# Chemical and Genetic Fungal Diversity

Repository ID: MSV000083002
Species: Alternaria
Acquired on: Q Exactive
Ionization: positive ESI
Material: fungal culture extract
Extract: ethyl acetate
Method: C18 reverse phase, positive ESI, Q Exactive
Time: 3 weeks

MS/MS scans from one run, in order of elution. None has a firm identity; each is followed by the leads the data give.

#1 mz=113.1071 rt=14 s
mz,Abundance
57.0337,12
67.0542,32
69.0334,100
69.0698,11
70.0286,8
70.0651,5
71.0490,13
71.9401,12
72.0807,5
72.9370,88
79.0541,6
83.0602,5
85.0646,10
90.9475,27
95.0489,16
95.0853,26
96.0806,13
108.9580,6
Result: Likely formula C6H12N2 ([M+H]+, ion C6H13N2+).

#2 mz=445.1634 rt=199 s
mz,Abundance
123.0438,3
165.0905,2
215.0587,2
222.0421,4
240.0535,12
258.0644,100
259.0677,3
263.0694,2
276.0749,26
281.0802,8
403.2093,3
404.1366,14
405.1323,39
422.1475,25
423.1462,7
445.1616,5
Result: Formula candidates: C19H29N2O8S+, score 0.13.

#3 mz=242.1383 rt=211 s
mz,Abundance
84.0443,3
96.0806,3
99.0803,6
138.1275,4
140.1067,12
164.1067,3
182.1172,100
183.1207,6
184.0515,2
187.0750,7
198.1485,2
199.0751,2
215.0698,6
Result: Likely formula C12H19NO4 ([M+H]+, ion C12H20NO4+). Estimated probability 0.74.
Annotated peaks: 99.0803 C6H11O+; 138.1275 C9H16N+; 140.1067 C8H14NO+; 182.1172 C10H16NO2+ (C2H4O2 lost)

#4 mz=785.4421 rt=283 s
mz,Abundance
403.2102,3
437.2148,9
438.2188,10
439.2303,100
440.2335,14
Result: Tentative composition C42H66NaO12+. Estimated probability 0.74.

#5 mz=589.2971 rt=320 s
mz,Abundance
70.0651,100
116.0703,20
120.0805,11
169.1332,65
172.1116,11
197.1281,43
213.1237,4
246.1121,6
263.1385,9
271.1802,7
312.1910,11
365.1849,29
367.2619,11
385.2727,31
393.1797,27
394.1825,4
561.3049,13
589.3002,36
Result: Small ions: 172.1116 C12H14N+, 169.1332 C9H17N2O+, 120.0805 C8H10N+, 116.0703 C5H10NO2+, 70.0651 C4H8N+. Commonly read as 70.0651 (proline immonium), though other structures fit.

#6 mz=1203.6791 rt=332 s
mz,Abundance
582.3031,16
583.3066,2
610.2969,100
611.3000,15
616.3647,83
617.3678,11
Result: Tentative composition C66H100NaO18+. Another ion of the same compound would help confirm this. Much of the strong signal is not assigned to this ion.

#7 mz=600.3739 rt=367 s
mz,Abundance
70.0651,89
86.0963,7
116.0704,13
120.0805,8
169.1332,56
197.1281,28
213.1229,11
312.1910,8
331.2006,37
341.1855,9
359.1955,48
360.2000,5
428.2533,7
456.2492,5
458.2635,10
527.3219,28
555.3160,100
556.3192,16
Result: Losses from the precursor: C2H7N to 555.3160. Small ions: 169.1332 C9H17N2O+, 120.0805 C8H10N+, 116.0704 C5H10NO2+, 86.0963 C5H12N+, 70.0651 C4H8N+. Commonly read as 70.0651 (proline immonium), though other structures fit. Formula candidates: C32H50N5O6+, score 0.17.

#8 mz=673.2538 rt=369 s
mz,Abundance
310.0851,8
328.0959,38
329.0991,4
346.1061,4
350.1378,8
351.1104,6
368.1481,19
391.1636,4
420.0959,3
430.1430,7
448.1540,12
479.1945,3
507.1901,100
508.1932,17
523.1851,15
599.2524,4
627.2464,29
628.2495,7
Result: Formula candidates: C40H37N2O8+, score 0.25.

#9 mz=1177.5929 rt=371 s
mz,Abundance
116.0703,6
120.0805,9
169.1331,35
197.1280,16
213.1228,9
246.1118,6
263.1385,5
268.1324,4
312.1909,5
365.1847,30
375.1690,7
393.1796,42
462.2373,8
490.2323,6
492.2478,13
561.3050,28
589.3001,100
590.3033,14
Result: The ion is C66H81N8O12+. Another ion of the same compound would help confirm this. Much of the strong signal is not assigned to this ion.

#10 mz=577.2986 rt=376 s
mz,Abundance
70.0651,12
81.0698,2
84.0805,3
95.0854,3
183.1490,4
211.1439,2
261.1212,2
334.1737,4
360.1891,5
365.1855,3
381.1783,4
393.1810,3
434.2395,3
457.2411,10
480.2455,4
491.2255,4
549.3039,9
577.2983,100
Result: Likely formula C30H42N4O6 ([M+Na]+, ion C30H42N4NaO6+). A better scan would help confirm this. Estimated probability 0.85.
Ranked candidates for C30H42N4O6 [M+Na]+: CC(C)CC1OC(=O)C2CCCN2C(=O)C(C(C)C)NC(=O)C2CCCN2C(=O)C(Cc2ccccc2)NC1=O (in silico): 10%; CCC(C)C1NC(=O)C(Cc2ccccc2)OC(=O)C2CCCN2C(=O)C(C(C)C)NC(=O)C2CCCN2C1=O (in silico): 4%; none of these: 86%
Annotated peaks: 70.0651 C4H8N+; 81.0698 C6H9+; 84.0805 C5H10N+; 95.0854 C7H11+; 183.1490 C10H19N2O+; 211.1439 C11H19N2O2+; 261.1212 C12H18N2NaO3+; 334.1737 C15H25N3NaO4+; 360.1891 C17H27N3NaO4+; 365.1855 C22H25N2O3+; 381.1783 C20H26N2NaO4+; 393.1810 C23H25N2O4+; 434.2395 C24H33N3NaO3+; 457.2411 C22H34N4NaO5+; 480.2455 C25H35N3NaO5+ (C5H7NO lost); 491.2255 C25H32N4NaO5+ (C5H10O lost); 549.3039 C29H42N4NaO5+ (CO lost); 577.2983 precursor

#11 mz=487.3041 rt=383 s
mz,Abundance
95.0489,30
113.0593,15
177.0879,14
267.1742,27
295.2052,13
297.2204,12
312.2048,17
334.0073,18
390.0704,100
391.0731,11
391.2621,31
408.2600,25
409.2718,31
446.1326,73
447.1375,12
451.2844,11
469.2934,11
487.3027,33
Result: Tentative composition C29H43O6+. Much of the strong signal is not assigned to this ion.

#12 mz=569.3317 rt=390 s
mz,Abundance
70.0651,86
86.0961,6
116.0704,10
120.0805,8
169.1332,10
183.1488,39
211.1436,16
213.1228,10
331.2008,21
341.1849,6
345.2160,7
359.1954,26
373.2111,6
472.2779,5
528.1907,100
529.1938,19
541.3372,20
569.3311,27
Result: Losses from the precursor: CO to 541.3372. Small ions: 169.1332 C9H17N2O+, 120.0805 C8H10N+, 116.0704 C5H10NO2+, 86.0961 C5H12N+, 70.0651 C4H8N+. Commonly read as 70.0651 (proline immonium), though other structures fit.

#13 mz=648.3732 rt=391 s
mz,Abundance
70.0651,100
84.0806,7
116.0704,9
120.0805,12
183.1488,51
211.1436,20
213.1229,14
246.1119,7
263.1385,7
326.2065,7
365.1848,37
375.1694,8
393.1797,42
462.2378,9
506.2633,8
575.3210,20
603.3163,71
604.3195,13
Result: Losses from the precursor: C2H7N to 603.3163. Small ions: 120.0805 C8H10N+, 116.0704 C5H10NO2+, 84.0806 C5H10N+, 70.0651 C4H8N+. Commonly read as 70.0651 (proline immonium), though other structures fit.

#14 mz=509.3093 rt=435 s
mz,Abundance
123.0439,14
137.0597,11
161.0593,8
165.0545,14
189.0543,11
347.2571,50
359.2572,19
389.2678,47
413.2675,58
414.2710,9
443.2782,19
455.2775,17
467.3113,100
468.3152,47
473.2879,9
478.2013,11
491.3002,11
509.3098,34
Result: The ion is C28H45O8+. Estimated probability 0.98.
Annotated peaks: 123.0439 C7H7O2+; 137.0597 C8H9O2+; 161.0593 C10H9O2+; 165.0545 C9H9O3+; 189.0543 C11H9O3+; 347.2571 C22H35O3+; 359.2572 C23H35O3+; 389.2678 C24H37O4+; 413.2675 C26H37O4+ (C2H8O4 lost); 443.2782 C27H39O5+ (CH6O3 lost); 455.2775 C28H39O5+ (3 H2O lost); 473.2879 C28H41O6+ (2 H2O lost); 491.3002 C28H43O7+ (H2O lost); 509.3098 precursor

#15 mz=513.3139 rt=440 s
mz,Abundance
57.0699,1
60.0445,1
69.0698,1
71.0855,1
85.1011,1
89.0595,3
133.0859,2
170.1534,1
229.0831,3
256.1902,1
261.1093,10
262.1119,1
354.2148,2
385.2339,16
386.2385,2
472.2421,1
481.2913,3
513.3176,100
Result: Small ions: 170.1534 C10H20NO+, 133.0859 C6H13O3+, 89.0595 C4H9O2+, 71.0855 C5H11+, 57.0699 C4H9+. Commonly read as 89.0595 (polyethylene glycol unit), though other structures fit.

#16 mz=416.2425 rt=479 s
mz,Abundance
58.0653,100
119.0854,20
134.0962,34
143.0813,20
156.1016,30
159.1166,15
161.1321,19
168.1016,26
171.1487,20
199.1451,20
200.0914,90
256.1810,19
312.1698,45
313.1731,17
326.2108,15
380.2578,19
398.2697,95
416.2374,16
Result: Likely formula C24H33NO5 ([M+H]+, ion C24H34NO5+). A better scan would help confirm this. Estimated probability 0.89.
Annotated peaks: 58.0653 C3H8N+; 119.0854 C9H11+; 134.0962 C9H12N+; 156.1016 C8H14NO2+; 159.1166 C12H15+; 161.1321 C12H17+; 168.1016 C9H14NO2+; 200.0914 C9H14NO4+; 256.1810 C18H24O+•; 326.2108 C21H28NO2+ (C3H6O3 lost); 416.2374 precursor

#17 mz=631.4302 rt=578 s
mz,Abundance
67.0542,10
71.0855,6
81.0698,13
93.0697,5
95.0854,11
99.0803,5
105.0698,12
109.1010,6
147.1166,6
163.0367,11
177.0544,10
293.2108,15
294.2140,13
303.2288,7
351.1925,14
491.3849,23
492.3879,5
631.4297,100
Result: Tentative composition C39H60NaO5+. Estimated probability 0.59.
Annotated peaks: 67.0542 C5H7+; 71.0855 C5H11+; 81.0698 C6H9+; 93.0697 C7H9+; 95.0854 C7H11+; 99.0803 C6H11O+; 105.0698 C8H9+; 109.1010 C8H13+; 147.1166 C11H15+; 163.0367 C7H8NaO3+; 177.0544 C10H9O3+; 293.2108 C18H29O3+; 303.2288 C18H32NaO2+; 351.1925 C21H28NaO3+; 491.3849 C32H52NaO2+; 631.4297 precursor
